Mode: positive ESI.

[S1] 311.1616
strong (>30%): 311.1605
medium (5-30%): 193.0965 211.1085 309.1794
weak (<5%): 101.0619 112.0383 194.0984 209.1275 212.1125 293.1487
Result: No annotation. RT 142 s.

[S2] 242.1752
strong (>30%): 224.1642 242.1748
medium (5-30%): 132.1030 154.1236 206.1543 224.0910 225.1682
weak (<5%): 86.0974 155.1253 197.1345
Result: Ion formula C13H24NO3+; adduct and structure open. This scan alone may not settle the call. RT 142 s.
Peak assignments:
- 86.0974 = C5H12N+
- 132.1030 = C6H14NO2+
- 154.1236 = C9H16NO+ (loss of C4H8O2)
- 206.1543 = C13H20NO+ (loss of 2 H2O)
- 224.1642 = C13H22NO2+ (loss of H2O)
- 242.1748 = C13H24NO3+ (precursor)

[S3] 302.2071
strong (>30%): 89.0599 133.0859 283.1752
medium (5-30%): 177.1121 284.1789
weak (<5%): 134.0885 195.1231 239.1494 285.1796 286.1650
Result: Likely magnesium adduct ion: MgC16H31O2Na+. RT 126 s.

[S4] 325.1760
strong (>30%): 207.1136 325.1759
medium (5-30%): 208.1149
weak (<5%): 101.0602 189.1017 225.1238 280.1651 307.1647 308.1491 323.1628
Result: C16H25N2O5+; most likely C16H24N2O5 as [M+H]+. No structure assigned. This scan alone may not settle the call. RT 131 s.
Peak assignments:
- 101.0602 = C5H9O2+
- 189.1017 = C11H13N2O+
- 207.1136 = C11H15N2O2+
- 225.1238 = C11H17N2O3+
- 307.1647 = C16H23N2O4+ (loss of H2O)
- 308.1491 = C16H22NO5+ (loss of NH3)
- 325.1759 = C16H25N2O5+ (precursor)

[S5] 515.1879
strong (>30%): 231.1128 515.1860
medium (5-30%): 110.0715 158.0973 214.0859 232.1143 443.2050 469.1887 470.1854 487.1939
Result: Losses from the precursor: CO to 487.1939. Small ions: 110.0715 C5H8N3+. Often a marker: 110.0715 (histidine immonium); isomers are possible. RT 129 s.

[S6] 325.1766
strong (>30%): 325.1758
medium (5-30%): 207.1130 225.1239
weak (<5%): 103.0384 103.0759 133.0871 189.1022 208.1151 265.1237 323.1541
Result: C16H25N2O5+; most likely C16H24N2O5 as [M+H]+. No structure assigned. This scan alone may not settle the call. RT 130 s.
Peak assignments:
- 103.0384 = C4H7O3+
- 103.0759 = C5H11O2+
- 133.0871 = C6H13O3+
- 189.1022 = C11H13N2O+
- 207.1130 = C11H15N2O2+
- 225.1239 = C11H17N2O3+
- 325.1758 = C16H25N2O5+ (precursor)

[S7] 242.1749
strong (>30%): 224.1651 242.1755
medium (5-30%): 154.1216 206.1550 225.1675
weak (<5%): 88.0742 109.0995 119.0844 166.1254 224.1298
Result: Ion formula C13H24NO3+; adduct and structure open. This scan alone may not settle the call. RT 140 s.
Peak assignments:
- 206.1550 = C13H20NO+ (loss of 2 H2O)
- 224.1651 = C13H22NO2+ (loss of H2O)
- 242.1755 = C13H24NO3+ (precursor)

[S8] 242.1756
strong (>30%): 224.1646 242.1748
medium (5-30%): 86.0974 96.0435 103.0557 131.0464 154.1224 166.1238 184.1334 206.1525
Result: Ion formula probably C13H24NO3+. RT 138 s.
Peak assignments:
- 86.0974 = C5H12N+
- 96.0435 = C5H6NO+
- 154.1224 = C9H16NO+ (loss of C4H8O2)
- 166.1238 = C10H16NO+ (loss of C3H8O2)
- 184.1334 = C10H18NO2+ (loss of C3H6O)
- 224.1646 = C13H22NO2+ (loss of H2O)
- 242.1748 = C13H24NO3+ (precursor)

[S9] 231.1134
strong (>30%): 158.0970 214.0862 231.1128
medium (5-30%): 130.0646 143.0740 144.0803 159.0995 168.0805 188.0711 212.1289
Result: Likely Tetrahydroharman-3-carboxylic acid, CC1NC(C(=O)O)Cc2c1[nH]c1ccccc21 (C13H14N2O2, [M+H]+). RT 128 s.
Peak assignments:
- 130.0646 = C9H8N+ indolylmethyl (quinolinium)
- 143.0740 = C10H9N+•
- 144.0803 = C10H10N+ (loss of C3H5NO2)
- 158.0970 = C11H12N+ (loss of C2H3NO2)
- 168.0805 = C12H10N+ (loss of CH5NO2)
- 188.0711 = C11H10NO2+ (loss of C2H5N)
- 214.0862 = C13H12NO2+ (loss of NH3)
- 231.1128 = C13H15N2O2+ (precursor)
Candidates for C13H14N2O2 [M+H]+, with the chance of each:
- Tetrahydroharman-3-carboxylic acid, CC1NC(C(=O)O)Cc2c1[nH]c1ccccc21 0.72
- not listed 0.28

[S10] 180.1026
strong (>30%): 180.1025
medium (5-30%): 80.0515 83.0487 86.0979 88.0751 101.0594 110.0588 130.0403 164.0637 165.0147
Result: Ion formula C10H14NO2+; adduct and structure open. This scan alone may not settle the call. RT 143 s.

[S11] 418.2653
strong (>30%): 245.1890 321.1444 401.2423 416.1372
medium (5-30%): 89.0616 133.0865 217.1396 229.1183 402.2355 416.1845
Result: Small ions: 133.0865 C6H13O3+. Often a marker: 133.0865 (polyethylene glycol unit); isomers are possible. RT 143 s.

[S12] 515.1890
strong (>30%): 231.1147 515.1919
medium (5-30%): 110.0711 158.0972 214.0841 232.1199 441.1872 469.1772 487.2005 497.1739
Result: Small ions: 158.0972 C11H12N+, 110.0711 C5H8N3+. Often a marker: 110.0711 (histidine immonium); isomers are possible. RT 127 s.

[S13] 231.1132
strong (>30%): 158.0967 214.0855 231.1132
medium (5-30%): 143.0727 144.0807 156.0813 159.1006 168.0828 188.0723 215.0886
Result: Likely Tetrahydroharman-3-carboxylic acid, CC1NC(C(=O)O)Cc2c1[nH]c1ccccc21 (C13H14N2O2, [M+H]+). RT 129 s.
Peak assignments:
- 143.0727 = C10H9N+•
- 144.0807 = C10H10N+ (loss of C3H5NO2)
- 156.0813 = C11H10N+ (loss of C2H5NO2)
- 158.0967 = C11H12N+ (loss of C2H3NO2)
- 231.1132 = C13H15N2O2+ (precursor)
Candidates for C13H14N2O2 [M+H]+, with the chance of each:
- Tetrahydroharman-3-carboxylic acid, CC1NC(C(=O)O)Cc2c1[nH]c1ccccc21 0.74
- not listed 0.26

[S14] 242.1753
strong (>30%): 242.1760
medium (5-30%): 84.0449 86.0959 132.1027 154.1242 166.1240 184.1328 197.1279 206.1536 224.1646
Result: Ion formula probably C13H24NO3+. RT 137 s.

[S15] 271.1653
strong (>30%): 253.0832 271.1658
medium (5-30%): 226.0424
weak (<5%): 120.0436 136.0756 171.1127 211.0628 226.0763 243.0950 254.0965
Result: Small ions: 171.1127 C8H15N2O2+, 136.0756 C8H10NO+. RT 131 s.

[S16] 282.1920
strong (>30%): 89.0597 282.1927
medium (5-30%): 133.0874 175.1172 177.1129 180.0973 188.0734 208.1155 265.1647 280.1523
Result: Ion formula probably C12H28NO6+. This scan alone may not settle the call. RT 142 s.
Peak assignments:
- 89.0597 = C4H9O2+
- 177.1129 = C8H17O4+
- 265.1647 = C12H25O6+ (loss of NH3)
- 282.1927 = C12H28NO6+ (precursor)

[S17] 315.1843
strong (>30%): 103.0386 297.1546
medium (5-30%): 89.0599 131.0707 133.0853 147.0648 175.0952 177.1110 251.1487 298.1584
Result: Likely magnesium adduct ion: MgC15H31O3S+. RT 126 s.

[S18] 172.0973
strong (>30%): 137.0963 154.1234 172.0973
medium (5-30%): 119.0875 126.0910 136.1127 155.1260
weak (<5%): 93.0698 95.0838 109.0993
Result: Ion formula C8H14NO3+; adduct and structure open. This scan alone may not settle the call. RT 132 s.

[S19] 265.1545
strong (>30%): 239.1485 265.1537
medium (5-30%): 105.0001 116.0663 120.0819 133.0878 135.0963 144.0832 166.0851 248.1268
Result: Ion formula C14H21N2O3+; adduct and structure open. This scan alone may not settle the call. RT 134 s.

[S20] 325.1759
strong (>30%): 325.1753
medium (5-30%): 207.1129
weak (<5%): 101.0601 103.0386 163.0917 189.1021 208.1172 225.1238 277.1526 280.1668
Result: C16H25N2O5+; most likely C16H24N2O5 as [M+H]+. No structure assigned. This scan alone may not settle the call. RT 130 s.
Peak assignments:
- 101.0601 = C5H9O2+
- 103.0386 = C4H7O3+
- 189.1021 = C11H13N2O+
- 207.1129 = C11H15N2O2+
- 225.1238 = C11H17N2O3+
- 325.1753 = C16H25N2O5+ (precursor)

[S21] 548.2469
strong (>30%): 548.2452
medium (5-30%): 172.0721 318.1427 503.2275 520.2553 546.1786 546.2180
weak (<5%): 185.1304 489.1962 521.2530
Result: Small ions: 172.0721 C6H10N3O3+. RT 135 s.

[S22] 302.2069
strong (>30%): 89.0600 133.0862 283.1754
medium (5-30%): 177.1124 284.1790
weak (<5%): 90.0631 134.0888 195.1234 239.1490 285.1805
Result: Likely magnesium adduct ion: MgC16H31O2Na+. RT 129 s.

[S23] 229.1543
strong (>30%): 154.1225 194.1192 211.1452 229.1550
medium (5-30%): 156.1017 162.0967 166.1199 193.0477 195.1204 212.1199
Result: C11H21N2O3+; most likely C11H20N2O3 as [M+H]+. No structure assigned. RT 136 s.

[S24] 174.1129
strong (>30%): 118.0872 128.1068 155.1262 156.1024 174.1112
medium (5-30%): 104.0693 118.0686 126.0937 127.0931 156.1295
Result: Losses from the precursor: H2O to 156.1024, CH2O2 to 128.1068. Small ions: 156.1024 C8H14NO2+, 128.1068 C7H14NO+. RT 131 s.

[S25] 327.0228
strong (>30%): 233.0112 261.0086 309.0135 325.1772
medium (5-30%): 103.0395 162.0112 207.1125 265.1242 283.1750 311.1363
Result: Losses from the precursor: H2O to 309.0135. Small ions: 103.0395 C4H7O3+. RT 126 s.

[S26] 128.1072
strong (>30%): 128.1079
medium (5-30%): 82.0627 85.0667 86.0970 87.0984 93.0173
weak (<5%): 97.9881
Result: C7H14NO+; most likely C7H13NO as [M+H]+. No structure assigned. RT 142 s.

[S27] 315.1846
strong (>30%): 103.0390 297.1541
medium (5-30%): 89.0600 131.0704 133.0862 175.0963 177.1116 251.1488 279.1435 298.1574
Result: Likely magnesium adduct ion: MgC15H31O3S+. RT 127 s.

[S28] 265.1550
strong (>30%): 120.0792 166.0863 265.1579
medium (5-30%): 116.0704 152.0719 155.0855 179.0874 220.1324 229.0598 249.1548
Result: Small ions: 155.0855 C12H11+, 116.0704 C5H10NO2+. RT 137 s.

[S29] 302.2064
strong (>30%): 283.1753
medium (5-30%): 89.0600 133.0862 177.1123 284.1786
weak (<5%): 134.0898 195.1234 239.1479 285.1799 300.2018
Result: Likely magnesium adduct ion: MgC16H31O2Na+. RT 127 s.

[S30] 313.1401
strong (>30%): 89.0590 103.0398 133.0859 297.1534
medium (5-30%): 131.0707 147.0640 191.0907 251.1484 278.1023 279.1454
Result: Losses from the precursor: H2O + NH3 to 278.1023. Small ions: 133.0859 C6H13O3+, 131.0707 C6H11O3+. Often a marker: 133.0859 (polyethylene glycol unit); isomers are possible. RT 125 s.

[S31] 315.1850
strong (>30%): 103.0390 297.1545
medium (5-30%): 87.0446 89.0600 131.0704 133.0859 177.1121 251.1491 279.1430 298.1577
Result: Likely magnesium adduct ion: MgC15H31O3S+. RT 129 s.

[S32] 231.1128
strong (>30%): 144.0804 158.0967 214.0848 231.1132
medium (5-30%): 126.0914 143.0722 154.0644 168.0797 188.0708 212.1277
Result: [M+H]+ of C13H14N2O2; a weak lead is Tetrahydroharman-3-carboxylic acid, CC1NC(C(=O)O)Cc2c1[nH]c1ccccc21 or something close to it. RT 127 s.
Peak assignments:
- 126.0914 = C7H12NO+
- 143.0722 = C10H9N+•
- 144.0804 = C10H10N+ (loss of C3H5NO2)
- 154.0644 = C11H8N+ (loss of C2H7NO2)
- 158.0967 = C11H12N+ (loss of C2H3NO2)
- 188.0708 = C11H10NO2+ (loss of C2H5N)
- 231.1132 = C13H15N2O2+ (precursor)
Candidates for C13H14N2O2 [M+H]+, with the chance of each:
- Tetrahydroharman-3-carboxylic acid, CC1NC(C(=O)O)Cc2c1[nH]c1ccccc21 0.32
- not listed 0.68

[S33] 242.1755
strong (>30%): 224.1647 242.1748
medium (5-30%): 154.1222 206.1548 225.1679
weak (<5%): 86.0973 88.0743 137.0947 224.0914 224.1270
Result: Ion formula C13H24NO3+; adduct and structure open. This scan alone may not settle the call. RT 141 s.
Peak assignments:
- 86.0973 = C5H12N+
- 154.1222 = C9H16NO+ (loss of C4H8O2)
- 206.1548 = C13H20NO+ (loss of 2 H2O)
- 224.1647 = C13H22NO2+ (loss of H2O)
- 242.1748 = C13H24NO3+ (precursor)

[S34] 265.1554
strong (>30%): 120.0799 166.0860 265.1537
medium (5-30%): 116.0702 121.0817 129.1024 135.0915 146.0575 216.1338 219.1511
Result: Ion formula probably C14H21N2O3+. This scan alone may not settle the call. RT 136 s.

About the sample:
Organism or sample type: Homo sapiens
Acquired on: maXis impact HD
Material: stool (fecal swab)
Method: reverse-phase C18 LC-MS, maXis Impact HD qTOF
Extract: 90% ethanol-water
Dataset: American Gut Phase 1 - Metabolomics
